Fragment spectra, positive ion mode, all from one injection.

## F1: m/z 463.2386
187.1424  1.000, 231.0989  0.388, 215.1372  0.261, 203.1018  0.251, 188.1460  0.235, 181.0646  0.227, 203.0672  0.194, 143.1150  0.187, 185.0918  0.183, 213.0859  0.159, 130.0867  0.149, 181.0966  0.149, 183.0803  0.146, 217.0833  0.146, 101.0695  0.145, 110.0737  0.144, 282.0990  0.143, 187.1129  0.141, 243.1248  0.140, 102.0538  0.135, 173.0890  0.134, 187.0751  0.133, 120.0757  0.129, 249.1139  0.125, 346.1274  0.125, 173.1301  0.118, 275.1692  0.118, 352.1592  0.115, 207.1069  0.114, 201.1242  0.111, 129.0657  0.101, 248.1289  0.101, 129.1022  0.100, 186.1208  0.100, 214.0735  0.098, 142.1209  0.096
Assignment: Small ions: 102.0538 C4H8NO2+, 101.0695 C4H9N2O+. RT 50 s.

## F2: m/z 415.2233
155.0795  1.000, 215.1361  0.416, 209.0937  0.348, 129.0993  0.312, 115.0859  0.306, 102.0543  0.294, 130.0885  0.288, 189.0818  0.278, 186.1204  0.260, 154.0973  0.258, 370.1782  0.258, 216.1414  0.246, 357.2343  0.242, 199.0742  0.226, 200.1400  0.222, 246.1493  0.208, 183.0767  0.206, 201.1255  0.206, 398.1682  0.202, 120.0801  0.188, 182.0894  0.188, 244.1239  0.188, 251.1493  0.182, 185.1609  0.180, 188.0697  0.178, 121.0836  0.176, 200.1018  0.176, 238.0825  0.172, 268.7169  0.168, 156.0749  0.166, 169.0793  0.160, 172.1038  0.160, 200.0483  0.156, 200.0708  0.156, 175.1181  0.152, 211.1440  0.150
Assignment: Small ions: 115.0859 C5H11N2O+, 102.0543 C4H8NO2+. RT 57 s.

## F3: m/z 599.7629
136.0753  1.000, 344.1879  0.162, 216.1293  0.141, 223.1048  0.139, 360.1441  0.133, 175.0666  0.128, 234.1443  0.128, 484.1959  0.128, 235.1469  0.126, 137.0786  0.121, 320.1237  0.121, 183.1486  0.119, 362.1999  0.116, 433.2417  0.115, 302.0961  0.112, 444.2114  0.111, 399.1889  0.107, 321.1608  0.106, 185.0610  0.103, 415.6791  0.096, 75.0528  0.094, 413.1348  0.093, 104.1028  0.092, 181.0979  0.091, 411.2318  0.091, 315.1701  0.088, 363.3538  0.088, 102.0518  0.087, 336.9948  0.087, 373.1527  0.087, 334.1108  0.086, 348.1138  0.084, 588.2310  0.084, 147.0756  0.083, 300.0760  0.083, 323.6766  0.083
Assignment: Small ions: 147.0756 C5H11N2O3+, 136.0753 C8H10NO+. RT 75 s.

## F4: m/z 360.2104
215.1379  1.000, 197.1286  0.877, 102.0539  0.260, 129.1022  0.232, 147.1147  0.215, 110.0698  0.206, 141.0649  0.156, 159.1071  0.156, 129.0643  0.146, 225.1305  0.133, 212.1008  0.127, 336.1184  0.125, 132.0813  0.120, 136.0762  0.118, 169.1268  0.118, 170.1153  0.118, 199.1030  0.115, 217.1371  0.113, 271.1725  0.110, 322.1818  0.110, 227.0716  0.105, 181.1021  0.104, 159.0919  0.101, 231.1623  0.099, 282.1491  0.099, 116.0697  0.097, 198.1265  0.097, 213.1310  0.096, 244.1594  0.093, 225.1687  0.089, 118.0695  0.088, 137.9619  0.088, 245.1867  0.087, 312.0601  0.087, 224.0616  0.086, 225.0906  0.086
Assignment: Small ions: 141.0649 C6H9N2O2+, 129.0643 C5H9N2O2+, 116.0697 C5H10NO2+, 110.0698 C5H8N3+, 102.0539 C4H8NO2+. RT 130 s.

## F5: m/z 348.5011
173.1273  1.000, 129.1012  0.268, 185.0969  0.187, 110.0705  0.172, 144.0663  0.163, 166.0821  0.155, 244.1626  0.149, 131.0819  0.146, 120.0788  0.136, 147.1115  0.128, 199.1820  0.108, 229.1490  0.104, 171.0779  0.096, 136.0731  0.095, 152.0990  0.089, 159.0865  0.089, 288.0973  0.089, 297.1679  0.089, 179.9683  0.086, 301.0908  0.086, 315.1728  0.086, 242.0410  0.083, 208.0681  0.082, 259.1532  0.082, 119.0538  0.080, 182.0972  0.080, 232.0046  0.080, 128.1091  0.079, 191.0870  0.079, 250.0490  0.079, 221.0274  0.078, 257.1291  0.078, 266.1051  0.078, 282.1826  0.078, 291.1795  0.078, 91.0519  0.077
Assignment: Small ions: 147.1115 C6H15N2O2+, 110.0705 C5H8N3+. RT 138 s.

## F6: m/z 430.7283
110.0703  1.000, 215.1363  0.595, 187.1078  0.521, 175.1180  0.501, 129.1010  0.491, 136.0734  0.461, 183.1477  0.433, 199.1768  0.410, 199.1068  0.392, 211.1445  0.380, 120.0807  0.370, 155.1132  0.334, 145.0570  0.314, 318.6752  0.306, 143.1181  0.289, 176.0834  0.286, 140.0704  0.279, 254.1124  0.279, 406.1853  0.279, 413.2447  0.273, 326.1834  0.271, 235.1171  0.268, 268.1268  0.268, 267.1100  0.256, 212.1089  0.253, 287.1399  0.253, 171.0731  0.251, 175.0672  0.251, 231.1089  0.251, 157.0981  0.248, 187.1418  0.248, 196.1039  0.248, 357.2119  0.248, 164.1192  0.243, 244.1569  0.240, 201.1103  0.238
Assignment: Small ions: 140.0704 C7H10NO2+, 110.0703 C5H8N3+. RT 153 s.

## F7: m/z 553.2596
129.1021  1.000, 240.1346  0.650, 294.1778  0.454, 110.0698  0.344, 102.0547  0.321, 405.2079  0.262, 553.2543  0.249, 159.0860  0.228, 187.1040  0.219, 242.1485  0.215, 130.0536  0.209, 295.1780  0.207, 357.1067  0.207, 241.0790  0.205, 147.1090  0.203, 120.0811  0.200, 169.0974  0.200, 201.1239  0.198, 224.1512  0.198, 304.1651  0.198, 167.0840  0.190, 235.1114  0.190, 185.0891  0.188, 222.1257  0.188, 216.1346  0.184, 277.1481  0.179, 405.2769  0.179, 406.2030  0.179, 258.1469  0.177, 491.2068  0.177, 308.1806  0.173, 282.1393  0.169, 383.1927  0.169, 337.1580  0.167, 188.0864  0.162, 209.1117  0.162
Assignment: Small ions: 110.0698 C5H8N3+, 102.0547 C4H8NO2+. RT 155 s.

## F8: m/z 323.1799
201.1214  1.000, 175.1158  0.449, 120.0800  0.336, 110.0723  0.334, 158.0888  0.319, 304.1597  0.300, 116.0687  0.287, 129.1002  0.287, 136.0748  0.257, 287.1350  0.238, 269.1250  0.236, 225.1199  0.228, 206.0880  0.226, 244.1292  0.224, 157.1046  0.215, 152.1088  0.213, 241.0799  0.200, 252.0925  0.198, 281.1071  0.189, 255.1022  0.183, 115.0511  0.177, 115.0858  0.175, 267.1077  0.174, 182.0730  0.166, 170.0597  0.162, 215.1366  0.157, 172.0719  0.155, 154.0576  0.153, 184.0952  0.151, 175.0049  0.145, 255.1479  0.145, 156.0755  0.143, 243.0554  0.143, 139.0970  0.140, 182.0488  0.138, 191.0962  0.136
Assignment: Small ions: 156.0755 C6H10N3O2+, 139.0970 C6H11N4+, 115.0858 C5H11N2O+. RT 158 s.

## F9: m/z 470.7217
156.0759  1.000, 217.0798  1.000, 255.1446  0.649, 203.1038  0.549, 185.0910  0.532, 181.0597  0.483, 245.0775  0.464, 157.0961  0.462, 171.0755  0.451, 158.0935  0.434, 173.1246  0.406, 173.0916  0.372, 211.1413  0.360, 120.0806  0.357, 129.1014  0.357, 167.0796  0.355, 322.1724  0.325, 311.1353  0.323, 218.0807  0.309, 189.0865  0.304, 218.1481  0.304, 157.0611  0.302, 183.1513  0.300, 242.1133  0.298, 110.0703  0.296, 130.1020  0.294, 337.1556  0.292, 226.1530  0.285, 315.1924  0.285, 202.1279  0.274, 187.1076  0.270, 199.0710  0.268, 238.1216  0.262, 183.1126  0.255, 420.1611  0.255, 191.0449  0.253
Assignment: Small ions: 171.0755 C7H11N2O3+, 110.0703 C5H8N3+. RT 162 s.

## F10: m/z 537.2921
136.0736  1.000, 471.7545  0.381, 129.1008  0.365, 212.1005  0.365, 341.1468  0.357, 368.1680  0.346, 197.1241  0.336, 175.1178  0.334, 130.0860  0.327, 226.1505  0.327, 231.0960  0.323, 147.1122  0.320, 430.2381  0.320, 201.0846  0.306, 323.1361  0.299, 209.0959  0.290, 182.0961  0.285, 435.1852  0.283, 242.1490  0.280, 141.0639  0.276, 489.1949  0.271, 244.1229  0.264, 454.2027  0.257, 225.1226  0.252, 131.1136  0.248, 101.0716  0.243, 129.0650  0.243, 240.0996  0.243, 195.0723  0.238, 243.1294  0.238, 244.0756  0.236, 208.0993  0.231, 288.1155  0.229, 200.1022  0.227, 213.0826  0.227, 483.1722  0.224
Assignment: Small ions: 130.0860 C6H12NO2+, 129.0650 C5H9N2O2+. RT 163 s.

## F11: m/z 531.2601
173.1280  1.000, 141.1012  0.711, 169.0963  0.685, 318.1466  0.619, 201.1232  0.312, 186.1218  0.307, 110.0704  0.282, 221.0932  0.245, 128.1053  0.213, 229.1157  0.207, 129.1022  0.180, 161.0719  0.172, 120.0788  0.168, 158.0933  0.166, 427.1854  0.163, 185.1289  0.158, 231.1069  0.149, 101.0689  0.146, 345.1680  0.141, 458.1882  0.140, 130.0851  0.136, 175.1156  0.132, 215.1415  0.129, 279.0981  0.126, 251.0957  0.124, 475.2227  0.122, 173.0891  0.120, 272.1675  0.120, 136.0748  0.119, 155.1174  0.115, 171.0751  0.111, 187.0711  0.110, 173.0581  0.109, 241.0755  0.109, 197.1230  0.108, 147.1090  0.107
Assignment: Small ions: 171.0751 C7H11N2O3+, 155.1174 C8H15N2O+, 110.0704 C5H8N3+. RT 177 s.

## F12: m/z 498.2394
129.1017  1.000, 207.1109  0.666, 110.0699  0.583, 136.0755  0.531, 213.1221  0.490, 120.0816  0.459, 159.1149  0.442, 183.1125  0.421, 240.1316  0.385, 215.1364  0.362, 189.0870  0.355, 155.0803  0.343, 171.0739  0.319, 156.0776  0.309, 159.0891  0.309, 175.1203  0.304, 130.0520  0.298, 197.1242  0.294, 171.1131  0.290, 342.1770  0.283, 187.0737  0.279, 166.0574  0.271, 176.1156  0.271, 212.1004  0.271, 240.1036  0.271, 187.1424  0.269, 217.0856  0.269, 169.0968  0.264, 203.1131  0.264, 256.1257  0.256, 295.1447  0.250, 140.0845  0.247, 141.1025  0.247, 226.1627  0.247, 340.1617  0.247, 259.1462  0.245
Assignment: Small ions: 136.0755 C8H10NO+, 110.0699 C5H8N3+. RT 181 s.

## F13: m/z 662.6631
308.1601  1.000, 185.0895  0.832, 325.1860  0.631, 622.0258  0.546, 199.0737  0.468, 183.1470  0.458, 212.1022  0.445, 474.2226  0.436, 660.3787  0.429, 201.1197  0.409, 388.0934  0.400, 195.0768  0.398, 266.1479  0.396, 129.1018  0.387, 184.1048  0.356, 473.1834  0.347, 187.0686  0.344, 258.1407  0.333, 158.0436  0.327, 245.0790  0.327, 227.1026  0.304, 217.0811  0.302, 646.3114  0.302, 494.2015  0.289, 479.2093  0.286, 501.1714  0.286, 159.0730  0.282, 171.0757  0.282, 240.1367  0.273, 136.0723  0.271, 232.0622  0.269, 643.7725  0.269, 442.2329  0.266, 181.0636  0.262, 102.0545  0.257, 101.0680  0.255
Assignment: Small ions: 102.0545 C4H8NO2+. RT 184 s.

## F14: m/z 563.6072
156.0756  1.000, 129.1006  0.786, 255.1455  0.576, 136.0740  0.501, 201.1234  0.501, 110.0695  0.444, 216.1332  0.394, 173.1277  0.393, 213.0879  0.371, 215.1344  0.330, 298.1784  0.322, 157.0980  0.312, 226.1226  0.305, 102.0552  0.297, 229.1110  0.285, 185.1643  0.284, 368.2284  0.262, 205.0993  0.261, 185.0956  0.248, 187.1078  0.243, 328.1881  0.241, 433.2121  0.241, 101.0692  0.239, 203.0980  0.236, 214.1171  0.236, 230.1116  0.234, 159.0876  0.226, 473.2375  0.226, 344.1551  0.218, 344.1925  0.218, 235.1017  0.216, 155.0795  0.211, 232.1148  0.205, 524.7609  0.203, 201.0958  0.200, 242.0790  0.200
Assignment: Small ions: 156.0756 C6H10N3O2+, 102.0552 C4H8NO2+. RT 191 s.

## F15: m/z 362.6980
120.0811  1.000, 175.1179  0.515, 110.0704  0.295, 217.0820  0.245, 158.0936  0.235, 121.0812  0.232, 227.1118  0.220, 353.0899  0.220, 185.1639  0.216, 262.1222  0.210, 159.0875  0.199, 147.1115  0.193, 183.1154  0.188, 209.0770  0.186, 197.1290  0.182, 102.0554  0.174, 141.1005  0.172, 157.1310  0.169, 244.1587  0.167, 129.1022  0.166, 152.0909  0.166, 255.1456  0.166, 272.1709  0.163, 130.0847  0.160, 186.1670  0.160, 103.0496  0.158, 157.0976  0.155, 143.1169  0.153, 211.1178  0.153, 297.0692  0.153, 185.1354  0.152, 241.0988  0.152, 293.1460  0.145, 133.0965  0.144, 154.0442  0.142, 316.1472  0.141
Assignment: Small ions: 147.1115 C6H15N2O2+, 133.0965 C5H13N2O2+, 110.0704 C5H8N3+, 103.0496 C3H7N2O2+. RT 191 s.

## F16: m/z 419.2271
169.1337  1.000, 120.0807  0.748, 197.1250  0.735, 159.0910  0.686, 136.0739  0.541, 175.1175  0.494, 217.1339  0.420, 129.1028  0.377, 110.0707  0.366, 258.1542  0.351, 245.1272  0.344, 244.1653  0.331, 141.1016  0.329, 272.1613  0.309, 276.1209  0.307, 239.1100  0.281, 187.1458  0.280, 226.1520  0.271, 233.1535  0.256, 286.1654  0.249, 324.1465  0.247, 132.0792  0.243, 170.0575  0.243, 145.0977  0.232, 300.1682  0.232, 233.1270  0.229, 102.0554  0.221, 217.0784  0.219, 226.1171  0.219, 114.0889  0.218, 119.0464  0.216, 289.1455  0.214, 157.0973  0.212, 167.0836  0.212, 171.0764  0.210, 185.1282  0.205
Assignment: Small ions: 159.0910 C10H11N2+, 141.1016 C7H13N2O+, 132.0792 C9H10N+. RT 195 s.

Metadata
Source: Mus musculus
MS platform: maXis
Study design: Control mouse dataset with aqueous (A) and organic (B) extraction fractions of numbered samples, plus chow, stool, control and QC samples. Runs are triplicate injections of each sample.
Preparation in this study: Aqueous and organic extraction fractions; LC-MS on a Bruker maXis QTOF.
Sample metadata: extract: aqueous
Dataset: Mouse dataset
Tags: Mouse
MassIVE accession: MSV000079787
